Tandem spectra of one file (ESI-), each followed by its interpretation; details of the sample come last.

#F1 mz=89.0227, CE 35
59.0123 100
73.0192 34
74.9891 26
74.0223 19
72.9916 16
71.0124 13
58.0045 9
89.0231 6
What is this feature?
Mass differences fit H2O to 71.0124, CH2O to 59.0123. Small ions: 72.9916 C2HO3-, 71.0124 C3H3O2-, 59.0123 C2H3O2-. It comes off at 255 s.

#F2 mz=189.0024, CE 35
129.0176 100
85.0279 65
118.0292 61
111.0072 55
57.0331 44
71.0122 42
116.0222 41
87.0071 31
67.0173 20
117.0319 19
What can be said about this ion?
Likely formula C6H6O7 ([M-H]-, ion C6H5O7-). Much of the strong signal is not assigned to this ion. The spectrum may be mixed. It comes off at 250 s.

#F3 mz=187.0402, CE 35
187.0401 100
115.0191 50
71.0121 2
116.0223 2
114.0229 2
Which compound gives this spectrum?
Ranked ion formulas (unconfirmed): C11H7O3-, score 0.49. It comes off at 256 s.

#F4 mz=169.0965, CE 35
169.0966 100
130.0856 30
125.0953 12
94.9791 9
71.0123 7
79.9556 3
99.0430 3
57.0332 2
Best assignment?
Ion formula probably C8H13N2O2-. This spectrum alone may not be enough to confirm it. It comes off at 275 s.

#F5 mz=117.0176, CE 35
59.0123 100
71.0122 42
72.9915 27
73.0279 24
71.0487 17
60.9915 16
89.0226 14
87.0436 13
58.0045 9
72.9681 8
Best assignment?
Mass differences fit CO to 89.0226, CO2 to 73.0279, CH2O2 to 71.0122. Ranked ion formulas (unconfirmed): C4H5O4-, score 0.85. Under C4H5O4-: peaks explained: 73.0279 C3H5O2-, 72.9915 C2HO3-, 71.0122 C3H3O2-, 60.9915 CHO3-, 59.0123 C2H3O2-. It comes off at 246 s.

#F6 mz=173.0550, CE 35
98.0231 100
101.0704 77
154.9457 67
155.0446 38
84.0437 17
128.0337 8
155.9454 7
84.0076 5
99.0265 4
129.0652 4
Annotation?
Mass differences fit H2O to 155.0446, C2H5NO2 to 98.0231. Small ions: 101.0704 C4H9N2O-. It comes off at 269 s.

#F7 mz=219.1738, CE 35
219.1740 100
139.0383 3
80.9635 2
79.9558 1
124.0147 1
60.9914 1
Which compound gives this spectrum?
Ion formula probably C15H23O-. A better scan would help confirm this. It comes off at 240 s.

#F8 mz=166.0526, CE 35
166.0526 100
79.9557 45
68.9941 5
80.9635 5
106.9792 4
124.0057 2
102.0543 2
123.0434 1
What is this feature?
Reads as inorganic or metal-containing ion. A better scan would help confirm this. It comes off at 268 s.

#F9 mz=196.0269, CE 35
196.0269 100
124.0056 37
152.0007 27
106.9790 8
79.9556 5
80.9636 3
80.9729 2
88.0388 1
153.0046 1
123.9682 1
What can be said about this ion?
Likely formula C5H11NO5S ([M-H]-, ion C5H10NO5S-). It comes off at 243 s.

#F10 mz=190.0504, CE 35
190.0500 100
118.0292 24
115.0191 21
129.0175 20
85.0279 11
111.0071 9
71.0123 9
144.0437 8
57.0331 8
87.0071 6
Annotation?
Ion formula probably C10H8NO3-. It comes off at 278 s.
Peak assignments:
- 71.0123: C3H3O2-
- 85.0279: C4H5O2-
- 87.0071: C3H3O3-
- 111.0071: C5H3O3- (loss of C5H5N)
- 118.0292: C7H4NO- (loss of C3H4O2)
- 190.0500: C10H8NO3- (precursor)

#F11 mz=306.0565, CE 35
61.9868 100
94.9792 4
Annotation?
Reads as inorganic or metal-containing ion. A better scan would help confirm this. It comes off at 281 s.

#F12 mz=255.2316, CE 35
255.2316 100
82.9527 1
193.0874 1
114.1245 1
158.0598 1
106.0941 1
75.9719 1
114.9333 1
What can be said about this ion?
Ion formula probably C16H31O2-. A better scan would help confirm this. It comes off at 249 s.

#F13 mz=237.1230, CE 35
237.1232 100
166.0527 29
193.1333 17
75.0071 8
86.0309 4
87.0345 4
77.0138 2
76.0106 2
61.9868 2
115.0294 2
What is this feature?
Ion formula probably C12H17N2O3-. A better scan would help confirm this. It comes off at 262 s.

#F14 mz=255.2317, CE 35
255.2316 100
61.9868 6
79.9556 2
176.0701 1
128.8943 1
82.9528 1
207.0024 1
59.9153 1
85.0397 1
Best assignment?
Ion formula probably C16H31O2-. It comes off at 275 s.

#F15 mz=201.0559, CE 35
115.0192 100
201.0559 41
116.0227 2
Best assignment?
Ion formula probably C12H9O3-. It comes off at 262 s.

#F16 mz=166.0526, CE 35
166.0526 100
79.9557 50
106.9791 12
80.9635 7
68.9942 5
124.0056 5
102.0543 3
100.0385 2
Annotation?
Reads as inorganic or metal-containing ion. A better scan would help confirm this. The spectrum may be mixed. It comes off at 221 s.

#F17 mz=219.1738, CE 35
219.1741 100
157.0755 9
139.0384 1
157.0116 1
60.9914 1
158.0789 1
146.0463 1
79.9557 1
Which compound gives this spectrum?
The ion is C15H23O-. A better scan would help confirm this. It comes off at 265 s.

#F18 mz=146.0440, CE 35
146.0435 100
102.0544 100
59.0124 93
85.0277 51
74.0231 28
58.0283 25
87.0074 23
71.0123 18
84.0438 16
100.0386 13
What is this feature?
Mass differences fit CO2 to 102.0544, CH2O2 to 100.0386, C2H5NO2 to 71.0123. Small ions: 87.0074 C3H3O3-, 71.0123 C3H3O2-, 59.0124 C2H3O2-, 58.0283 C2H4NO-. It comes off at 259 s.

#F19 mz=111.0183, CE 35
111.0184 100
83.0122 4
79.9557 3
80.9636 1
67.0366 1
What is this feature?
Reads as inorganic or metal-containing ion. A better scan would help confirm this. It comes off at 246 s.

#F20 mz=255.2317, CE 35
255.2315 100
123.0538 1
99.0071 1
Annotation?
The ion is C16H31O2-. A better scan would help confirm this. It comes off at 224 s.

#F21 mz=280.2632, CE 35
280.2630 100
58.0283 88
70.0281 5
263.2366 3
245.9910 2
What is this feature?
Tentatively the lipid FA 18:1 amide (C18H35NO, [M-H]-). It comes off at 236 s.
Peak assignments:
- 58.0283: C2H4NO-
- 280.2630: C18H34NO- (precursor)

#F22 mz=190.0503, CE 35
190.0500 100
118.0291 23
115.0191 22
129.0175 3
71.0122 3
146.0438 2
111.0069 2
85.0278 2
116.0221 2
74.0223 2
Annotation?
Ion formula probably C10H8NO3-. It comes off at 253 s.
Peak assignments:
- 118.0291: C7H4NO- (loss of C3H4O2)
- 190.0500: C10H8NO3- (precursor)

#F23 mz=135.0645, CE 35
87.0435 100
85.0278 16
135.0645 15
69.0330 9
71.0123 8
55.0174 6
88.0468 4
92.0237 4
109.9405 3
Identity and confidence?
Ion formula probably C5H11O4-. This spectrum alone may not be enough to confirm it. It comes off at 250 s.
Candidates, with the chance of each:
- 1,4-Butanediol, OCCCCO as [M+HCOO]-: 15%
- Pentaerythritol, OCC(CO)(CO)CO as [M-H]-: 5%
- 2-Methyl-1,3-propanediol, CC(CO)CO as [M+HCOO]-: 3%
- none of these: 77%
Peak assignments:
- 55.0174: C3H3O- (loss of C2H8O3)
- 69.0330: C4H5O- (loss of CH6O3)
- 71.0123: C3H3O2- (loss of C2H8O2)
- 85.0278: C4H5O2- (loss of CH6O2)
- 87.0435: C4H7O2- (loss of CH4O2)

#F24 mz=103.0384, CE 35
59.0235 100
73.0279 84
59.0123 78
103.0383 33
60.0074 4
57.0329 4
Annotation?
Mass differences fit CH2O to 73.0279. Small ions: 73.0279 C3H5O2-, 59.0123 C2H3O2-. It comes off at 278 s.

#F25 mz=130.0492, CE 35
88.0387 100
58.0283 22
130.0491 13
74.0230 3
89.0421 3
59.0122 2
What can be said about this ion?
[M-H]- of C5H9NO3; best candidate, uncertain: N-acetylalanine, CC(=O)NC(C)C(=O)O. Likely class: Carboxylic acids and derivatives. A better scan would help confirm this. It comes off at 240 s.
Candidates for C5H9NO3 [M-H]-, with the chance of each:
- N-acetylalanine, CC(=O)NC(C)C(=O)O: 68%
- none of these: 32%
Peak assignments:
- 58.0283: C2H4NO- (loss of C3H4O2)
- 88.0387: C3H6NO2- (loss of C2H2O)

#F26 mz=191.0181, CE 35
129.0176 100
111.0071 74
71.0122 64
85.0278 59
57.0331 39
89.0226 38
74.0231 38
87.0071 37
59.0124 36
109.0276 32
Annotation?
The ion is C6H7O7-. Much of the strong signal is not assigned to this ion. It comes off at 224 s.

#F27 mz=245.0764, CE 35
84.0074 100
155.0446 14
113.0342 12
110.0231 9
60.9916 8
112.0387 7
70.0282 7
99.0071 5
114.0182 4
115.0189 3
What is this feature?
Likely 5,6-Dihydrouridine, O=C1CCN(C2OC(CO)C(O)C2O)C(=O)N1 (C9H14N2O6, [M-H]-). Likely class: Organooxygen compounds. It comes off at 256 s.
Candidates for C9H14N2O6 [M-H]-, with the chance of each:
- 5,6-Dihydrouridine, O=C1CCN(C2OC(CO)C(O)C2O)C(=O)N1: 88%
- none of these: 12%
Peak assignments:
- 60.9916: CHO3-
- 70.0282: C3H4NO-
- 84.0074: C3H2NO2-
- 99.0071: C4H3O3-
- 110.0231: C5H4NO2-
- 113.0342: C4H5N2O2-
- 155.0446: C6H7N2O3- (loss of C3H6O3)

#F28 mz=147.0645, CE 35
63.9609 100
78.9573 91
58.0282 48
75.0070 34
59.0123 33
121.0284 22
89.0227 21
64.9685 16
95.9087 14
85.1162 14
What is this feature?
The ion is C6H11O4-. A better scan would help confirm this. Much of the strong signal is not assigned to this ion. It comes off at 240 s.

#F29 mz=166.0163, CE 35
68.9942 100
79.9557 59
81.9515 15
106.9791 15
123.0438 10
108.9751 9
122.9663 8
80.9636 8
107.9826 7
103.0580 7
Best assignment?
Reads as inorganic or metal-containing ion. It comes off at 227 s.

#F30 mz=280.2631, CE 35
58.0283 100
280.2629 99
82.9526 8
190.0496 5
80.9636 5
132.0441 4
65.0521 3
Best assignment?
Tentatively the lipid FA 18:1 amide (C18H35NO, [M-H]-). A better scan would help confirm this. It comes off at 262 s.
Peak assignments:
- 58.0283: C2H4NO-
- 280.2629: C18H34NO- (precursor)

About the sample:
Organism or sample type: Mus musculus
Instrument: Thermo Q Exactive Orbitrap
Sample: material: maternal serum; genotype: Akita diabetic dam; treatment: 13C-glucose infusion of dam for 3 hours; time: embryonic day 18; health: diabetic pregnancy (hyperglycemic)
Project: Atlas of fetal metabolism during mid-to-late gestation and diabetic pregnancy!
